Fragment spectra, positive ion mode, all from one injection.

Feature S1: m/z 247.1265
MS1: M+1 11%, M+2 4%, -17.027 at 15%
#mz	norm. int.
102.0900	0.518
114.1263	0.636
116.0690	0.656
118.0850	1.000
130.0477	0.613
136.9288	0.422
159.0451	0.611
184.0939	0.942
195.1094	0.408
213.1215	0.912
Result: Tentative composition C10H19N2O5+. A better scan would help confirm this. RT 837 s. Energy setting: 17.

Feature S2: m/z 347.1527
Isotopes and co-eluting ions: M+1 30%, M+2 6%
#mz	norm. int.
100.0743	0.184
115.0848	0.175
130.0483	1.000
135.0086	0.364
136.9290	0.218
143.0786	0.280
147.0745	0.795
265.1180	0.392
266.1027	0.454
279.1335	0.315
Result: Tentative composition C13H23N4O7+. A better scan would help confirm this. RT 839 s. Energy setting: 25.

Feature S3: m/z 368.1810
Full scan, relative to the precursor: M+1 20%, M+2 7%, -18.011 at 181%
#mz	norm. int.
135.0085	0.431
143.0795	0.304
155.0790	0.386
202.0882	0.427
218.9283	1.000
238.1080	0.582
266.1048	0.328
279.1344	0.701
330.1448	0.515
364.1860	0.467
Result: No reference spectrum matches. No confident formula. Low-mass fragments fit 143.0795 C6H11N2O2+. RT 840 s. Energy setting: 27.

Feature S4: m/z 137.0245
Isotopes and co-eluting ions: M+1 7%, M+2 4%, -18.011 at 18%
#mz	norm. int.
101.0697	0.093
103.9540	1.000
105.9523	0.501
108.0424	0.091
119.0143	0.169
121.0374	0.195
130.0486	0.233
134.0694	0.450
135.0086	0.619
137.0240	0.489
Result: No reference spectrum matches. No confident formula. Mass differences fit H2O to 119.0143. RT 841 s. Energy setting: 8.5.

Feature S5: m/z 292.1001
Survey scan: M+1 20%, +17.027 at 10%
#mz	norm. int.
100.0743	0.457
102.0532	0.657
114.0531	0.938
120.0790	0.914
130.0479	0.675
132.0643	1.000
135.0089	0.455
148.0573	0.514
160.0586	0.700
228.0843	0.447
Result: Ion C11H18NO8+, likely [M+H]+ of C11H17NO8; structure open. RT 855 s. Energy setting: 20.9.
Fragment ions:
  m/z 100.0743 C5H10NO+
  m/z 102.0532 C4H8NO2+
  m/z 114.0531 C5H8NO2+
  m/z 120.0790 C8H10N+
  m/z 130.0479 C5H8NO3+
  m/z 132.0643 C5H10NO3+
  m/z 160.0586 C6H10NO4+
  m/z 228.0843 C10H14NO5+

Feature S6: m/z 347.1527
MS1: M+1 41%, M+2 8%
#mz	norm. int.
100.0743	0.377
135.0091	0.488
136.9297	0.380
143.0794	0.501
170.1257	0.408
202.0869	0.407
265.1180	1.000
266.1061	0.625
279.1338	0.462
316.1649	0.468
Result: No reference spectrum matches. No confident formula. Low-mass fragments fit 143.0794 C6H11N2O2+. RT 861 s. Energy setting: 25.

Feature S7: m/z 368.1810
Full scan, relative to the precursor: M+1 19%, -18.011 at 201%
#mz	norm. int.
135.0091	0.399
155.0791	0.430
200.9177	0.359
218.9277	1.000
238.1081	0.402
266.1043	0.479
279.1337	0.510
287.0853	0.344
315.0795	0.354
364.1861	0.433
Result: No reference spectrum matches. No confident formula. RT 861 s. Energy setting: 27.

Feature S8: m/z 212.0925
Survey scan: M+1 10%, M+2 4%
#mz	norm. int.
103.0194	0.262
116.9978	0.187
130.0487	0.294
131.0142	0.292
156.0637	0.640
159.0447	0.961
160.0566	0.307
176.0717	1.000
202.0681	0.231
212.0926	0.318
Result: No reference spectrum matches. No confident formula. Mass differences fit 2 H2O to 176.0717. Low-mass fragments fit 130.0487 C5H8NO3+. RT 872 s. Energy setting: 14.5.

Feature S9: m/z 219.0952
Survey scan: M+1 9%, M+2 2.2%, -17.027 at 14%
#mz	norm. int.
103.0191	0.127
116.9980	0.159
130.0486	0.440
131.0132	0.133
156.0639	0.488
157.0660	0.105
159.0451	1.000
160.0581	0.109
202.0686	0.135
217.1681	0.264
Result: Tentative composition C8H15N2O5+. Much of the strong signal is not assigned to this ion. RT 873 s. Energy setting: 15.

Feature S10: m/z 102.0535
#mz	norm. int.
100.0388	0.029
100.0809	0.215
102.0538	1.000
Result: The ion is C4H8NO2+. Possibly formed in the source. The spectrum may be mixed. RT 877 s. Energy setting: 5.7.

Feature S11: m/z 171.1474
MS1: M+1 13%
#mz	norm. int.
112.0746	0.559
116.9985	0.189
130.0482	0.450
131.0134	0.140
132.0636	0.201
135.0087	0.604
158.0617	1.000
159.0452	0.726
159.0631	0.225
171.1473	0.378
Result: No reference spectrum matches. No confident formula. Mass differences fit C3H9N to 112.0746. RT 878 s. Energy setting: 11.

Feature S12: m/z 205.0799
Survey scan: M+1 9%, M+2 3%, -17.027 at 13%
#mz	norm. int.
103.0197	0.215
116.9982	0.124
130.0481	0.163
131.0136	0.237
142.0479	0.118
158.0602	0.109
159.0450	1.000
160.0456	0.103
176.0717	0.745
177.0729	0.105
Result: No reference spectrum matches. No confident formula. Mass differences fit C2H5NO2 to 130.0481. Low-mass fragments fit 142.0479 C6H8NO3+, 130.0481 C5H8NO3+. RT 912 s. Energy setting: 14.

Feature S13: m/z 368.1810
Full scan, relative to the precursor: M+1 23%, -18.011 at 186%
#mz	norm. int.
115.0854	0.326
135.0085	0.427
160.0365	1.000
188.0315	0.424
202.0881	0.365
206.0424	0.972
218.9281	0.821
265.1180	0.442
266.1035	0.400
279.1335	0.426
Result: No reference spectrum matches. No confident formula. Low-mass fragments fit 115.0854 C5H11N2O+. RT 921 s. Energy setting: 27.

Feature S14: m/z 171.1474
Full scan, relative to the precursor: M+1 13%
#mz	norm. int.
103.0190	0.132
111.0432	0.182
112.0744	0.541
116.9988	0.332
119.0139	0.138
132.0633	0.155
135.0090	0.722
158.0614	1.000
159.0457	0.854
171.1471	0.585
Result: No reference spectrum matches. No confident formula. Mass differences fit C3H9N to 112.0744. RT 923 s. Energy setting: 11.

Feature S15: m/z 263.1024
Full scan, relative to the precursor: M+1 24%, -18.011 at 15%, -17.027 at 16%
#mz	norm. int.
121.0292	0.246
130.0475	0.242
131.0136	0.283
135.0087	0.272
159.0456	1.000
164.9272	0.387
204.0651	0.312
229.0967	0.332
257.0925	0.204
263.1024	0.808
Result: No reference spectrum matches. No confident formula. RT 924 s. Energy setting: 19.

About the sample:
Species: Homo sapiens
Acquired on: Agilent 6550 QTOF
This injection: material: follicular fluid; method: HILIC positive mode; fertility status: Control; sample source: Follicular fluid
Study: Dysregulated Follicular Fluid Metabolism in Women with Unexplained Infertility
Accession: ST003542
